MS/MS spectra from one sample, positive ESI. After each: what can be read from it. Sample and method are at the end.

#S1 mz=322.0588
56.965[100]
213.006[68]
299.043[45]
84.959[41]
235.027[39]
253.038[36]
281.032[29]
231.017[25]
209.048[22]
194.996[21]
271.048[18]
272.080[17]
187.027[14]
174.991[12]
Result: Likely calcium adduct ion: CaC13H16NO6+. Observed at 2.2 min.

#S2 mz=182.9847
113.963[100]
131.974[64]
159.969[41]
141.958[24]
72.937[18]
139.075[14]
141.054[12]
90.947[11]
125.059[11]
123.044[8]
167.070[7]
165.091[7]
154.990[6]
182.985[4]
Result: Likely iron adduct ion: FeC5H7N2O2+. A better scan would help confirm this. Observed at 2.2 min.

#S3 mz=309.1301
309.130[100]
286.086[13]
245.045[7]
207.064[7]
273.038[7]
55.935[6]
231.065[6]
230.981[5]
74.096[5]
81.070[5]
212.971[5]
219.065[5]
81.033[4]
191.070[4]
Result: Composition C14H22NaO6+; not identified further. A better scan would help confirm this. Observed at 2.2 min.

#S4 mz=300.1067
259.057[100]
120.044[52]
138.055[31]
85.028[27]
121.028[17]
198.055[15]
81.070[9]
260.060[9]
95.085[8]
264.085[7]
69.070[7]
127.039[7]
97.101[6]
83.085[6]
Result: Composition C13H18NO7+; not identified further. Observed at 2.2 min.
Peak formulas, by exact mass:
264.085 C13H14NO5+ (loss of 2 H2O)
198.055 C12H8NO2+
138.055 C7H8NO2+
127.039 C6H7O3+
121.028 C7H5O2+
120.044 C7H6NO+
97.101 C7H13+
95.085 C7H11+
85.028 C4H5O2+
83.085 C6H11+
81.070 C6H9+
69.070 C5H9+

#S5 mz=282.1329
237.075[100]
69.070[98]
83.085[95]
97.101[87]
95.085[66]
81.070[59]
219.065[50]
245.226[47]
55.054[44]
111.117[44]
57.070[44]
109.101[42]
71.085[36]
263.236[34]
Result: Likely formula C14H16O5 ([M+NH4]+, ion C14H20NO5+). Observed at 2.2 min.
Ranked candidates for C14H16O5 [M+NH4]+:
0.12 ethyl 4,6-dimethoxy-3-methyl-1-benzofuran-2-carboxylate, CCOC(=O)c1oc2cc(OC)cc(OC)c2c1C
0.08 CCOC(=O)c1c(C)oc2cc(OCC)c(O)cc12
0.08 ethyl 5,6-dimethoxy-2-methyl-1-benzofuran-3-carboxylate, CCOC(=O)c1c(C)oc2cc(OC)c(OC)cc12
0.72 not listed
Peak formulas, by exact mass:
237.075 C12H13O5+ (loss of C2H7N)
219.065 C12H11O4+ (loss of C2H9NO)
111.117 C8H15+
109.101 C8H13+
97.101 C7H13+
95.085 C7H11+
83.085 C6H11+
81.070 C6H9+
71.085 C5H11+
69.070 C5H9+
57.070 C4H9+
55.054 C4H7+

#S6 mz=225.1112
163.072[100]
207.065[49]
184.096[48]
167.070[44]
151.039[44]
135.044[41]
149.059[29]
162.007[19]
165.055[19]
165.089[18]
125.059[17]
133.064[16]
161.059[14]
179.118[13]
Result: Composition C12H17O4+; not identified further. A better scan would help confirm this. Observed at 2.2 min.

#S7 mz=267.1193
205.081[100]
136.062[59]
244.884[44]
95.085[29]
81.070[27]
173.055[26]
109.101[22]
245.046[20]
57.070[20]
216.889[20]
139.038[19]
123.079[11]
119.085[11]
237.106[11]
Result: Likely formula C12H20O5 ([M+Na]+, ion C12H20NaO5+). Some main peaks are unassigned, so the spectrum may be mixed. Observed at 2.2 min.

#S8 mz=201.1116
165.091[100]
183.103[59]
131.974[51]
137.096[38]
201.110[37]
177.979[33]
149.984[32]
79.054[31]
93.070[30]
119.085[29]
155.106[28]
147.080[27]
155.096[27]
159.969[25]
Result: Likely formula C10H16O4 ([M+H]+, ion C10H17O4+). Observed at 2.2 min.
Peak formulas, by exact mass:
201.110 precursor
165.091 C10H13O2+ (loss of 2 H2O)
155.106 C9H15O2+ (loss of CH2O2)
147.080 C10H11O+ (loss of 3 H2O)
137.096 C9H13O+ (loss of CH2O2 + H2O)
119.085 C9H11+ (loss of CH6O4)
93.070 C7H9+
79.054 C6H7+

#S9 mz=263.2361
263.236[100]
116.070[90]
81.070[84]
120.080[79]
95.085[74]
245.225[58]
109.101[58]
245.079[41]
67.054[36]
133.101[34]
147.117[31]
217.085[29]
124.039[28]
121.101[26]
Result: Neutral losses: H2O to 245.225. Small ions: 147.117 C11H15+, 133.101 C10H13+, 109.101 C8H13+, 95.085 C7H11+, 81.070 C6H9+, 67.054 C5H7+. Formula: undetermined. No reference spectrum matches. Observed at 2.3 min.

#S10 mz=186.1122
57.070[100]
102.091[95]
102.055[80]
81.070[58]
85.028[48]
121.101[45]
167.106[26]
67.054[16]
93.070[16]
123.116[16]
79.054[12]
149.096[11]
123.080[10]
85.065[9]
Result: Likely formula C9H15NO3 ([M+H]+, ion C9H16NO3+). Observed at 2.3 min.
Ranked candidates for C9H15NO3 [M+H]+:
0.07 CC(=O)CC(=O)NC(=O)CC(C)C (in silico)
0.06 2-methyl-N-(3-oxobutanoyl)butanamide, CCC(C)C(=O)NC(=O)CC(C)=O
0.04 N-(3-oxobutanoyl)pentanamide, CCCCC(=O)NC(=O)CC(C)=O
0.83 not listed
Peak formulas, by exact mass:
123.080 C8H11O+ (loss of CH5NO2)
102.091 C5H12NO+ (loss of C4H4O2)
102.055 C4H8NO2+ (loss of C5H8O)
93.070 C7H9+ (loss of C2H7NO3)
85.065 C5H9O+
85.028 C4H5O2+
81.070 C6H9+
79.054 C6H7+
67.054 C5H7+
57.070 C4H9+

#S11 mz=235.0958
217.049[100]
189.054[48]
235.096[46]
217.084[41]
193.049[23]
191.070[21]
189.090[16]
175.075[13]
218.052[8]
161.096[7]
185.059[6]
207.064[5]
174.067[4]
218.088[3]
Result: Likely formula C13H14O4 ([M+H]+, ion C13H15O4+). Observed at 2.3 min.

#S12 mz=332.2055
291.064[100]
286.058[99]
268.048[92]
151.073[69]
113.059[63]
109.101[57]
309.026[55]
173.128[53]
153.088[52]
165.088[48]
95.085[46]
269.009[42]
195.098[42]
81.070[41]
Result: Tentative composition C16H30NO6+. A better scan would help confirm this. Some main peaks are unassigned, so the spectrum may be mixed. Observed at 2.3 min.

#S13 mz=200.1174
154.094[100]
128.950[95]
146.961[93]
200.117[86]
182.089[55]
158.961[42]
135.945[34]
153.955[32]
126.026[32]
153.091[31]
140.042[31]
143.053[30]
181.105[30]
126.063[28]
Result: Formula: undetermined. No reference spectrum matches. Observed at 2.3 min.

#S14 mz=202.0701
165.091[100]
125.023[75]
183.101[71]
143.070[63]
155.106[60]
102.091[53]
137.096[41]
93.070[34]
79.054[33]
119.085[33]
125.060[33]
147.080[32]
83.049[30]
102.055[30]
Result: Tentative composition C8H12NO5+. Observed at 2.3 min.

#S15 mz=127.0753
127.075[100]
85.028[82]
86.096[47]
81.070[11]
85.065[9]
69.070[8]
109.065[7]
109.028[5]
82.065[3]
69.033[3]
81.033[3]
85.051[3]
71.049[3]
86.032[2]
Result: Neutral losses: C2H2O to 85.065, C3H6 to 85.028, CH2O2 to 81.070. Small ions: 109.065 C7H9O+, 85.065 C5H9O+, 85.028 C4H5O2+, 81.070 C6H9+, 69.070 C5H9+. Formula: undetermined. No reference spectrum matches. Observed at 2.4 min.

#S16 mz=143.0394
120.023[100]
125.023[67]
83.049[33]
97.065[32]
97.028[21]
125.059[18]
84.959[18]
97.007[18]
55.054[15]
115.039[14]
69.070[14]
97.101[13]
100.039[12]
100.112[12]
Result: Small ions: 97.065 C6H9O+, 83.049 C5H7O+, 69.070 C5H9+. Formula: undetermined. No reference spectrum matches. Observed at 2.4 min.

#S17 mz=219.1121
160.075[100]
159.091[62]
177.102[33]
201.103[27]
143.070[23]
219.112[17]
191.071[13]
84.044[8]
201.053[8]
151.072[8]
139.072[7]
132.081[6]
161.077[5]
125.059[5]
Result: Likely formula C12H14N2O2 ([M+H]+, ion C12H15N2O2+). Class: Indoles and derivatives. Observed at 2.4 min.
Peak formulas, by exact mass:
219.112 precursor
201.103 C12H13N2O+ (loss of H2O)
177.102 C10H13N2O+ (loss of C2H2O)
160.075 C10H10NO+ (loss of C2H5NO)
159.091 C10H11N2+ (loss of C2H4O2)
132.081 C9H10N+ (loss of C3H5NO2)
125.059 C7H9O2+ (loss of C5H6N2)
84.044 C4H6NO+

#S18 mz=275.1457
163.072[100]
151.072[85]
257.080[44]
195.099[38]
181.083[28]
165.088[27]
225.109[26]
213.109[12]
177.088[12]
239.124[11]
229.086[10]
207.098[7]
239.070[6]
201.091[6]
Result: Tentative composition C9H19N6O4+. This ion alone may not settle the call. Observed at 2.4 min.
Peak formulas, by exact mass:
239.124 C9H15N6O2+ (loss of 2 H2O)
225.109 C8H13N6O2+ (loss of CH6O2)
213.109 C7H13N6O2+ (loss of C2H6O2)
207.098 C8H11N6O+ (loss of CH8O3)
195.099 C7H11N6O+ (loss of C2H8O3)
181.083 C6H9N6O+ (loss of C3H10O3)
177.088 C7H9N6+ (loss of C2H10O4)
165.088 C6H9N6+
163.072 C6H7N6+

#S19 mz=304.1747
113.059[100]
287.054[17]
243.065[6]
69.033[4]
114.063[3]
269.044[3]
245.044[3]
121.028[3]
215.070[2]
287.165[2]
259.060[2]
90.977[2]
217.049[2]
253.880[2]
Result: Tentatively C=C(C)C(=O)OCCOCCOCCOC(=O)C(=C)C (C14H22O6, [M+NH4]+). Class: Carboxylic acids and derivatives. Observed at 2.4 min.
Ranked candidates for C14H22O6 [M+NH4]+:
0.64 C=C(C)C(=O)OCCOCCOCCOC(=O)C(=C)C
0.36 not listed
Peak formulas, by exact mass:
113.059 C6H9O2+

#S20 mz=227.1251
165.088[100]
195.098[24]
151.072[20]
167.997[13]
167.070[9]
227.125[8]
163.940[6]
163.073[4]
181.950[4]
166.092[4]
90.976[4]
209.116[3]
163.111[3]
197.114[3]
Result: Tentative composition C10H20NaO4+. The call may need more than this one scan. Observed at 2.4 min.
Peak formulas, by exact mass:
227.125 precursor
195.098 C9H16NaO3+ (loss of CH4O)
165.088 C8H14NaO2+ (loss of C2H6O2)
151.072 C7H12NaO2+ (loss of C3H8O2)

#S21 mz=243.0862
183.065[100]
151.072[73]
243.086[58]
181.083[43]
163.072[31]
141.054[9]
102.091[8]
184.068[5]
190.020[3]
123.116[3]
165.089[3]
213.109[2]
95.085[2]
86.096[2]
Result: Tentative composition C11H15O6+. Observed at 2.4 min.

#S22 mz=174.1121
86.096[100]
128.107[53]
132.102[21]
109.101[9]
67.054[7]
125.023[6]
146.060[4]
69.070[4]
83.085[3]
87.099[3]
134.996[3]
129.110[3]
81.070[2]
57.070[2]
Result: Tentatively N-acetyl-l-leucine, CC(=O)NC(CC(C)C)C(=O)O or a related isomer (C8H15NO3, [M+H]+). Class: Carboxylic acids and derivatives. Observed at 2.4 min.
Ranked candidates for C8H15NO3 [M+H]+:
0.63 N-acetyl-l-leucine, CC(=O)NC(CC(C)C)C(=O)O
0.06 N-Acetyl-allo-isoleucine, CCC(C)C(NC(C)=O)C(=O)O
0.06 N-acetyl-d-norleucine, CCCCC(NC(C)=O)C(=O)O
0.25 not listed
Peak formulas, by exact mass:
132.102 C6H14NO2+ (loss of C2H2O)
128.107 C7H14NO+ (loss of CH2O2)
86.096 C5H12N+ (loss of C3H4O3)
67.054 C5H7+

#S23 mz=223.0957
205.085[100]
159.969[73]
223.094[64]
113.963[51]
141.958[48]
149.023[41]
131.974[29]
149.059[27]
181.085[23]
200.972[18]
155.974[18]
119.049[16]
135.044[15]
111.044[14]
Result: Likely formula C12H14O4 ([M+H]+, ion C12H15O4+). Observed at 2.4 min.

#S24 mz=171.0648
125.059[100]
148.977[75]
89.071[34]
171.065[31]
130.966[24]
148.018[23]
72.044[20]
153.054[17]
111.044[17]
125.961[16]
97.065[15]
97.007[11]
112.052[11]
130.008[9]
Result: Likely formula C8H10O4 ([M+H]+, ion C8H11O4+). Observed at 2.5 min.

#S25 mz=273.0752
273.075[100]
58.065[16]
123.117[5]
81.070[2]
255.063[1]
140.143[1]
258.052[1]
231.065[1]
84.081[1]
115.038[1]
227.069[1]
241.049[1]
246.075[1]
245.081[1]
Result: Tentative composition C15H13O5+. Observed at 2.5 min.

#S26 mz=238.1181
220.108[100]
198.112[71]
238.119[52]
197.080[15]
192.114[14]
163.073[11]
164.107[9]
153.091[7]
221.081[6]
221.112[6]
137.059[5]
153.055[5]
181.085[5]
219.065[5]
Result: Tentative composition C11H16N3O3+. A better scan would help confirm this. Observed at 2.5 min.
Peak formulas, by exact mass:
238.119 precursor
220.108 C11H14N3O2+ (loss of H2O)
198.112 C10H16NO3+ (loss of CN2)
181.085 C10H13O3+ (loss of CH3N3)
164.107 C10H14NO+ (loss of CH2N2O2)
153.091 C9H13O2+ (loss of C2H3N3O)
153.055 C8H9O3+ (loss of C3H7N3)
137.059 C8H9O2+

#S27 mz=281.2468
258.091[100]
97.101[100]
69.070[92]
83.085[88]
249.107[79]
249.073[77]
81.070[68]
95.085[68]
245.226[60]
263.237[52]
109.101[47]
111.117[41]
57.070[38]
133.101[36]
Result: Composition C18H33O2+; not identified further. Class: Fatty Acyls. Observed at 2.5 min.
Peak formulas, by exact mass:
263.237 C18H31O+ (loss of H2O)
245.226 C18H29+ (loss of 2 H2O)
133.101 C10H13+
111.117 C8H15+
109.101 C8H13+
97.101 C7H13+
95.085 C7H11+
83.085 C6H11+
81.070 C6H9+
69.070 C5H9+
57.070 C4H9+

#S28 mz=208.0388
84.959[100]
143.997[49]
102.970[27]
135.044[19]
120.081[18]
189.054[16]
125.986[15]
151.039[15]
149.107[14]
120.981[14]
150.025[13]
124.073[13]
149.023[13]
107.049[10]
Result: Likely calcium adduct ion: CaC7H10N3O2+. A better scan would help confirm this. Observed at 2.5 min.

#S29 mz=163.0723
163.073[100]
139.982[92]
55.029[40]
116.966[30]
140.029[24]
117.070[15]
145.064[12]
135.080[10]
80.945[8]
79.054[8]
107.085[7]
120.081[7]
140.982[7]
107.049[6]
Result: Composition C8H12NaO2+; not identified further. This ion alone may not settle the call. Some main peaks are unassigned, so the spectrum may be mixed. Observed at 2.6 min.

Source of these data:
Organism: Alternaria
Mass spectrometer: Q Exactive
Study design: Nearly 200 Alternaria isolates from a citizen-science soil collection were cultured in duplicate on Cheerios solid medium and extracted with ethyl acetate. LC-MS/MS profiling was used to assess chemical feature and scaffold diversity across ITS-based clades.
Material: fungal culture extract
Extract: ethyl acetate
Time: 3 weeks
Method: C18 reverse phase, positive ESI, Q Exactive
Title: Chemical and Genetic Fungal Diversity
Repository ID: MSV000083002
